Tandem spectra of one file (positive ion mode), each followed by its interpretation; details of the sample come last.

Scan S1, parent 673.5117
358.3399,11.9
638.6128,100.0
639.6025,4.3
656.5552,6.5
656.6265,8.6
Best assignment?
Reads as inorganic or metal-containing ion. A better scan would help confirm this. (p = 0.78). It comes off at 9.3 min.

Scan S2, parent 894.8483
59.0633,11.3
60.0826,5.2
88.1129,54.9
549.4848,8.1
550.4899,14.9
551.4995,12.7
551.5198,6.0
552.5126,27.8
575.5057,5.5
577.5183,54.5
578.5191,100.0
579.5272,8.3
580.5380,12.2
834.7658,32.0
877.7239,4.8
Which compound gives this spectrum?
Composition C56H112NO6+; not identified further. A better scan would help confirm this. It comes off at 10.5 min.

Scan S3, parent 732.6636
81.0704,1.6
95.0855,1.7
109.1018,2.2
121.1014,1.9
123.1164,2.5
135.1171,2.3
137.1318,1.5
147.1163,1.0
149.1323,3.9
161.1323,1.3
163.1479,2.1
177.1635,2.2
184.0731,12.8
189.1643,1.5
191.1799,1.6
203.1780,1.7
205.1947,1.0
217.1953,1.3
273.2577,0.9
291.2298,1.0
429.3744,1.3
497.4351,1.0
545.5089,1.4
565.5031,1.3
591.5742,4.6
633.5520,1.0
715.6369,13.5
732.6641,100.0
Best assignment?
Losses from the precursor: NH3 to 715.6369. Small ions: 163.1479 C12H19+, 161.1323 C12H17+, 149.1323 C11H17+, 147.1163 C11H15+, 137.1318 C10H17+, 135.1171 C10H15+, 123.1164 C9H15+, 121.1014 C9H13+, 109.1018 C8H13+, 95.0855 C7H11+, 81.0704 C6H9+. No formula scored well. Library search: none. It comes off at 9.2 min.

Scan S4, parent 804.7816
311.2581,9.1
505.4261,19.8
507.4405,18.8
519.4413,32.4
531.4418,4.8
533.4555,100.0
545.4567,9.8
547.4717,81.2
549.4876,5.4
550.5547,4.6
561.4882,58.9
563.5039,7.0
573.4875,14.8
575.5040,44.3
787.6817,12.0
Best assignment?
Ion formula probably C52H102NO4+. Much of the strong signal is not assigned to this ion. It comes off at 9.7 min.

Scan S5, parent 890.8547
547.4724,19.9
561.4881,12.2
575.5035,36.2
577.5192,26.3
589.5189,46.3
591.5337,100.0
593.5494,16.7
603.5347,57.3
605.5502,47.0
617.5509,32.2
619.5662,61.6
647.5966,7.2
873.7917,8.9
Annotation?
Ion formula probably C57H112NO5+. It comes off at 10.7 min.
Annotated peaks: 647.5966 C42H79O4+ | 619.5662 C40H75O4+ | 605.5502 C39H73O4+ | 593.5494 C38H73O4+ | 591.5337 C38H71O4+ | 577.5192 C37H69O4+

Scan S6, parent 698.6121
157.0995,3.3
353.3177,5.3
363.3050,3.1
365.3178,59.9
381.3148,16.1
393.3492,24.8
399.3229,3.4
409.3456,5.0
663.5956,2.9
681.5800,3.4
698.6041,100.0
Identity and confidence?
Ion C45H80NO4+, likely [M+NH4]+ of C45H76O4; structure open. (p = 0.72). It comes off at 9.4 min.
Annotated peaks: 698.6041 C45H80NO4+ precursor | 681.5800 C45H77O4+ (loss of NH3) | 409.3456 C29H45O+ | 399.3229 C27H43O2+ | 393.3492 C29H45+ | 381.3148 C27H41O+ | 365.3178 C27H41+ | 363.3050 C27H39+ | 353.3177 C26H41+
Chance of each structure for C45H76O4 [M+NH4]+: CCCCCCCCC=CCCCCCCCC(=O)OC1CCC2(C)C3CCC4(C)C(C(C)CCCC(C)C)CCC4C34C=CC2(C1)OO4 (in silico) 0.14 | CCCCCC=CCC=CCCCCCCCC(=O)OC1CCC2(C)C(=CC(OO)C3C2CCC2(C)C(C(C)CCCC(C)C)CCC32)C1 0.06 | none of these 0.80

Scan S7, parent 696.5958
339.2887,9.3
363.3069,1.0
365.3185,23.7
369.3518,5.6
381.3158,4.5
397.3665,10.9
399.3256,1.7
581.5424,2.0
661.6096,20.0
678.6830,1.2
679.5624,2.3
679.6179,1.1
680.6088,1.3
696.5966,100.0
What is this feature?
Ion C45H78NO4+, likely [M+NH4]+ of C45H74O4; structure open. A better scan would help confirm this. (p = 0.76). It comes off at 9.2 min.
Annotated peaks: 696.5966 C45H78NO4+ precursor | 679.5624 C45H75O4+ (loss of NH3) | 399.3256 C27H43O2+ | 397.3665 C25H49O3+ | 381.3158 C27H41O+ | 369.3518 C27H45+ | 365.3185 C27H41+ | 339.2887 C21H39O3+

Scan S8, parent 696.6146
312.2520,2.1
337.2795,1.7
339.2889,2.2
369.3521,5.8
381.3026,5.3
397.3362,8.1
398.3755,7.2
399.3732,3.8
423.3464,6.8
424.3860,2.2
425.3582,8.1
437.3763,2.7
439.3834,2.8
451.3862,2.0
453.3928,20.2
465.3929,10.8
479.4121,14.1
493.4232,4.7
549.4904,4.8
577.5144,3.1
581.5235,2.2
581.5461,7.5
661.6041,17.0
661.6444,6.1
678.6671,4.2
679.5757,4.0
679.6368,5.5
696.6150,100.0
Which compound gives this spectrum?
Ion formula probably C42H82NO6+. It comes off at 9.0 min.

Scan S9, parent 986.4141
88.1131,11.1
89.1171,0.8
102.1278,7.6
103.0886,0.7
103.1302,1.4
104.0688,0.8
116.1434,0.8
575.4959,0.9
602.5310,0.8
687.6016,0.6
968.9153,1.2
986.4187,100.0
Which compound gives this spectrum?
Small ions: 116.1434 C7H18N+, 102.1278 C6H16N+. No formula scored well. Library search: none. It comes off at 10.5 min.

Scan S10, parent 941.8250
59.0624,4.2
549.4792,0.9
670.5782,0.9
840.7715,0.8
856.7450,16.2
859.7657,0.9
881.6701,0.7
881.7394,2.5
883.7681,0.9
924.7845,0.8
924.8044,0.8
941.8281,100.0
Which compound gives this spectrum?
Ion formula probably C59H109N2O6+. This ion alone may not settle the call. (p = 0.87). It comes off at 10.5 min.
Annotated peaks: 941.8281 C59H109N2O6+ precursor | 924.8044 C59H106NO6+ (loss of NH3) | 883.7681 C57H103O6+ (loss of C2H6N2) | 881.7394 C56H99NO6+• | 859.7657 C57H99N2O3+ (loss of C2H10O3) | 670.5782 C43H76NO4+ | 549.4792 C30H65N2O6+

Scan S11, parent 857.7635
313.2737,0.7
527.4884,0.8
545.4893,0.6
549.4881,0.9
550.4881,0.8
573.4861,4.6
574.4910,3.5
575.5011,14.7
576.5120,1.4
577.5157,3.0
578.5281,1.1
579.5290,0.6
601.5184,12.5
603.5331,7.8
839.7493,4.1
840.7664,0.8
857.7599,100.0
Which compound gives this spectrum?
Ion formula probably C55H101O6+. It comes off at 10.5 min.
Annotated peaks: 857.7599 C55H101O6+ precursor | 839.7493 C55H99O5+ (loss of H2O) | 603.5331 C39H71O4+ | 601.5184 C39H69O4+ | 577.5157 C37H69O4+ | 575.5011 C37H67O4+ | 574.4910 C37H66O4+• | 573.4861 C37H65O4+ | 549.4881 C35H65O4+ | 545.4893 C36H65O3+ | 313.2737 C19H37O3+

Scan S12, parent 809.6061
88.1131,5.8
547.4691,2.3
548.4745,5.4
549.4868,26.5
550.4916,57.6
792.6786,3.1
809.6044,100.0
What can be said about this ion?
Ion formula probably C49H86KO6+. It comes off at 9.4 min.
Annotated peaks: 809.6044 C49H86KO6+ precursor | 549.4868 C35H65O4+ | 547.4691 C35H63O4+

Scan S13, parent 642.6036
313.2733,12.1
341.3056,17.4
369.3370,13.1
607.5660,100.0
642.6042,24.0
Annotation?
Ion formula probably C39H80NO5+. It comes off at 8.9 min.
Annotated peaks: 642.6042 C39H80NO5+ precursor | 607.5660 C39H75O4+ (loss of H2O + NH3) | 369.3370 C23H45O3+ | 341.3056 C21H41O3+ | 313.2733 C19H37O3+

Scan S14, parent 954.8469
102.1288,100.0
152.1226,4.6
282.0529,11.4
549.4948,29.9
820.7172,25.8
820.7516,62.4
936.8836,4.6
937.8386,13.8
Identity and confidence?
Ion formula probably C61H112NO6+. A better scan would help confirm this. It comes off at 10.1 min.

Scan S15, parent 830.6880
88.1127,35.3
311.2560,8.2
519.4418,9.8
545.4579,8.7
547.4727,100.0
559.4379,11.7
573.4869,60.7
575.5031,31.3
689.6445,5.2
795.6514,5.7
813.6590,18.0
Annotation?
Ion formula probably C51H92NO7+. This ion alone may not settle the call. (p = 0.51). It comes off at 9.1 min.
Annotated peaks: 813.6590 C51H89O7+ (loss of NH3) | 795.6514 C51H87O6+ (loss of H2O + NH3) | 689.6445 C45H85O4+ | 575.5031 C37H67O4+ | 573.4869 C37H65O4+ | 559.4379 C35H59O5+ | 547.4727 C35H63O4+ | 545.4579 C35H61O4+ | 519.4418 C33H59O4+ | 311.2560 C19H35O3+ | 88.1127 C5H14N+

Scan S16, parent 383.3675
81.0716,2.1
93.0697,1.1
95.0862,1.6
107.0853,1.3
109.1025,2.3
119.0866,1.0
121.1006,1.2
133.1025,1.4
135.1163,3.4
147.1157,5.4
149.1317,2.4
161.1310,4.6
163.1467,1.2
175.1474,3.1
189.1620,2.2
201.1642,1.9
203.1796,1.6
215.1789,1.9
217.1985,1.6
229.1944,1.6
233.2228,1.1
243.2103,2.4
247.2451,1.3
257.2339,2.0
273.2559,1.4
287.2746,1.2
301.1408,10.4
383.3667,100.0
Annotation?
Composition C28H47+; not identified further. Class: Steroids and steroid derivatives. (p = 0.91). It comes off at 11.1 min.
Annotated peaks: 383.3667 C28H47+ precursor | 287.2746 C21H35+ (loss of C7H12) | 273.2559 C20H33+ | 243.2103 C18H27+ | 229.1944 C17H25+ | 215.1789 C16H23+ | 203.1796 C15H23+ | 201.1642 C15H21+ | 175.1474 C13H19+ | 163.1467 C12H19+ | 161.1310 C12H17+ | 149.1317 C11H17+ | 147.1157 C11H15+ | 135.1163 C10H15+ | 121.1006 C9H13+ | 107.0853 C8H11+ | 95.0862 C7H11+ | 93.0697 C7H9+
Chance of each structure: Campesterol, CC(C)C(C)CCC(C)C1CCC2C3CC=C4CC(O)CCC4(C)C3CCC12C as [M+H-H2O]+ 0.13 | C=C1CCC2(C)C(=CCC3C2CCC2(C)C(C(C)CCCC(C)C)CCC32)C1 as [M+H]+ 0.07 | 6alpha-hydroxycampestanol, CC(C)C(C)CCC(C)C1CCC2C3CC(O)C4CC(O)CCC4(C)C3CCC12C as [M+H-2H2O]+ 0.04 | none of these 0.76

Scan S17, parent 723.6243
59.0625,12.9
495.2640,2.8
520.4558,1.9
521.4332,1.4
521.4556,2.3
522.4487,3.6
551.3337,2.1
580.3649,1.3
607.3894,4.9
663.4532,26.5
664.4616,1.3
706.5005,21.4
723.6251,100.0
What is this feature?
Ion formula probably C43H83N2O6+. This ion alone may not settle the call. It comes off at 8.8 min.

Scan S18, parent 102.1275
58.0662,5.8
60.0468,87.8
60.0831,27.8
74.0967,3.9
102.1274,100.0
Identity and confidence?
Ion formula probably C6H16N+. May be an in-source fragment. It comes off at 11.1 min.

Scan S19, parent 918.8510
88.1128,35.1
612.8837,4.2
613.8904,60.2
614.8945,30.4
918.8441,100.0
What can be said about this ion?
Ion formula probably C58H112NO6+. It comes off at 10.4 min.

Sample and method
Source: Aedes albopictus
Study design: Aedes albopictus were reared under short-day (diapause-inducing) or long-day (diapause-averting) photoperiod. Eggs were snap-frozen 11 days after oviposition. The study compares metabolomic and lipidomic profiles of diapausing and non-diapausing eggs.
This injection: treatment: short day photoperiod (8h light:16h dark), diapause; time: 11 days post-oviposition; material: eggs; method: QTOF positive mode
Title: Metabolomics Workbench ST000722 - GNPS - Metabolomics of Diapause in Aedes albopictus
